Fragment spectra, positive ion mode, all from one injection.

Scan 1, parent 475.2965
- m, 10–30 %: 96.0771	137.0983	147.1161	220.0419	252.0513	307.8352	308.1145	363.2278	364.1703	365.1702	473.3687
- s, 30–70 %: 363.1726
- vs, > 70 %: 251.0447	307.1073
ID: Ion C28H44O4P+, likely [M+H]+ of C28H43O4P; structure open. Class: Organic phosphoric acids and derivatives. RT = 8.2 min.
Annotated peaks: 147.1161 C11H15+; 251.0447 C12H12O4P+; 307.1073 C16H20O4P+; 363.1726 C20H28O4P+
Ranked candidates for C28H43O4P [M+H]+: 20% CC(C)(C)CC(C)(C)c1ccc(OP(=O)(O)Oc2ccc(C(C)(C)CC(C)(C)C)cc2)cc1; 7% bis(2,4-ditert-butylphenyl) hydrogen phosphate, CC(C)(C)c1ccc(OP(=O)(O)Oc2ccc(C(C)(C)C)cc2C(C)(C)C)c(C(C)(C)C)c1; 6% bis(4-octylphenyl) hydrogen phosphate, CCCCCCCCc1ccc(OP(=O)(O)Oc2ccc(CCCCCCCC)cc2)cc1; 3% 2-hexyldecyl diphenyl phosphate, CCCCCCCCC(CCCCCC)COP(=O)(Oc1ccccc1)Oc1ccccc1; 64% other

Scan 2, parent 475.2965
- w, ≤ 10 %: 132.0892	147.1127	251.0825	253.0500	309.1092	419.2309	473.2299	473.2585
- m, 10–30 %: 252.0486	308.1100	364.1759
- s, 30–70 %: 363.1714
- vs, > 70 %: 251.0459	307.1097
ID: Tentatively bis(2,4-ditert-butylphenyl) hydrogen phosphate, CC(C)(C)c1ccc(OP(=O)(O)Oc2ccc(C(C)(C)C)cc2C(C)(C)C)c(C(C)(C)C)c1 (C28H43O4P, [M+H]+). RT = 8.3 min.
Annotated peaks: 251.0459 C12H12O4P+; 251.0825 C13H16O3P+; 307.1097 C16H20O4P+; 363.1714 C20H28O4P+; 419.2309 C24H36O4P+ (C4H8 lost)
Ranked candidates for C28H43O4P [M+H]+: 69% bis(2,4-ditert-butylphenyl) hydrogen phosphate, CC(C)(C)c1ccc(OP(=O)(O)Oc2ccc(C(C)(C)C)cc2C(C)(C)C)c(C(C)(C)C)c1; 31% other

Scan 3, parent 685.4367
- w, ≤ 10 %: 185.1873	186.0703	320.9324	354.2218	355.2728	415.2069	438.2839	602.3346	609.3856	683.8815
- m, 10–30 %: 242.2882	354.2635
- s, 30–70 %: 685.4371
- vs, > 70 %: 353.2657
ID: Best ion formula, uncertain: C42H63NaO4P+. Another ion of the same compound would help confirm this. RT = 8.5 min

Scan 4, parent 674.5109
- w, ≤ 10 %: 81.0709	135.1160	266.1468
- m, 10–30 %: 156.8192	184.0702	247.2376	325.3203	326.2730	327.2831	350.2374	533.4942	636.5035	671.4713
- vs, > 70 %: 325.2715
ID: Best ion formula, uncertain: C37H73NO7P+. RT = 9.2 min

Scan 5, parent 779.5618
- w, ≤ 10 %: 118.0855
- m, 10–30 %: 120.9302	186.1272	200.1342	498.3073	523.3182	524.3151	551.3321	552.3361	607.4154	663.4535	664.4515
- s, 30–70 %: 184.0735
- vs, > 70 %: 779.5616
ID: Fragments with one fitting formula: 118.0855 C5H12NO2+. No confident formula. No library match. RT = 9.6 min

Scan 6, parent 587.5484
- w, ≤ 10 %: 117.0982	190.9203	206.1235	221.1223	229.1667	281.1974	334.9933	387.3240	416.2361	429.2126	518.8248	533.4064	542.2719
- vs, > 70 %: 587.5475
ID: Best ion formula, uncertain: C36H72N2NaO2+. Another ion of the same compound would help confirm this. RT = 10.2 min

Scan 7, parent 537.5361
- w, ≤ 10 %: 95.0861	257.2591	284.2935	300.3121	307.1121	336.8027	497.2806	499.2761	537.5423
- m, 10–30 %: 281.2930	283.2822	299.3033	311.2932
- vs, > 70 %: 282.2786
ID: Best ion formula, uncertain: C34H69N2O2+. RT = 10.4 min.
Annotated peaks: 95.0861 C7H11+; 257.2591 C15H33N2O+; 281.2930 C18H37N2+; 282.2786 C18H36NO+; 284.2935 C18H38NO+; 299.3033 C18H39N2O+; 311.2932 C20H39O2+
Ranked candidates for C34H68N2O2 [M+H]+: 20% N-[2-(hexadecanoylamino)ethyl]hexadecanamide, CCCCCCCCCCCCCCCC(=O)NCCNC(=O)CCCCCCCCCCCCCCC; 3% 2-hexyl-N-[2-(2-hexyldecanoylamino)ethyl]decanamide, CCCCCCCCC(CCCCCC)C(=O)NCCNC(=O)C(CCCCCC)CCCCCCCC; 77% other

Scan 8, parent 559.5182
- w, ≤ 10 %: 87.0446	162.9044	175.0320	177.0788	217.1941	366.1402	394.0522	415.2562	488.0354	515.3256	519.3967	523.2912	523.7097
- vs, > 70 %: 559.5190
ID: Best ion formula, uncertain: C34H68N2NaO2+. Another ion of the same compound would help confirm this. RT = 10.5 min

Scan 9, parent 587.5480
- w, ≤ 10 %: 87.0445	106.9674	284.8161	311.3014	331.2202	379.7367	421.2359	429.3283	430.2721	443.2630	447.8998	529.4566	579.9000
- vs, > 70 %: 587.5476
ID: Best ion formula, uncertain: C36H72N2NaO2+. Another ion of the same compound would help confirm this. RT = 10.9 min

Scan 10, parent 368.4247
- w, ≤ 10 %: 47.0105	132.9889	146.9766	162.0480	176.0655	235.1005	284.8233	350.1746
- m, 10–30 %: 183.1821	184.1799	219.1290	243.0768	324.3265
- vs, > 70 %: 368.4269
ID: Best ion formula, uncertain: C25H54N+. This scan alone may not settle the call. RT = 11.4 min

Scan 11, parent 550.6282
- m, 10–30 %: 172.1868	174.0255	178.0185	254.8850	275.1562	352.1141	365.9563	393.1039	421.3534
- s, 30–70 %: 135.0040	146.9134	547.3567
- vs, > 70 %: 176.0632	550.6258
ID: Best ion formula, uncertain: C38H80N+. Some main peaks are unassigned, so the spectrum may be mixed. RT = 11.6 min

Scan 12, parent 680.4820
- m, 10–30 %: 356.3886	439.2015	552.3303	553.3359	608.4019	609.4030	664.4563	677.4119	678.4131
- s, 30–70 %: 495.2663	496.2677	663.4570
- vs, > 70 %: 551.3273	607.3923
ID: Likely Tris(2,4-di-tert-butylphenyl)phosphate, CC(C)(C)c1ccc(OP(=O)(Oc2ccc(C(C)(C)C)cc2C(C)(C)C)Oc2ccc(C(C)(C)C)cc2C(C)(C)C)c(C(C)(C)C)c1 or a close isomer (C42H63O4P, [M+NH4]+). Class: Organic phosphoric acids and derivatives. RT = 12.9 min.
Annotated peaks: 356.3886 C23H50NO+; 439.2015 C26H32O4P+; 495.2663 C30H40O4P+; 551.3273 C34H48O4P+; 607.3923 C38H56O4P+ (C4H11N lost); 609.4030 C38H58O4P+ (C4H9N lost); 663.4570 C42H64O4P+ (NH3 lost)
Ranked candidates for C42H63O4P [M+NH4]+: 41% Tris(2,4-di-tert-butylphenyl)phosphate, CC(C)(C)c1ccc(OP(=O)(Oc2ccc(C(C)(C)C)cc2C(C)(C)C)Oc2ccc(C(C)(C)C)cc2C(C)(C)C)c(C(C)(C)C)c1; 59% other

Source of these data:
Source given for the study: Homo sapiens
Acquired on: maXis
Preparation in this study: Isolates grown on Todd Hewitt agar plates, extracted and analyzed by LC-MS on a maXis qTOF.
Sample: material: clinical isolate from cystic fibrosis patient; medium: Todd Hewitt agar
Title: CF Strains Todd Hewitt Agar
Accession: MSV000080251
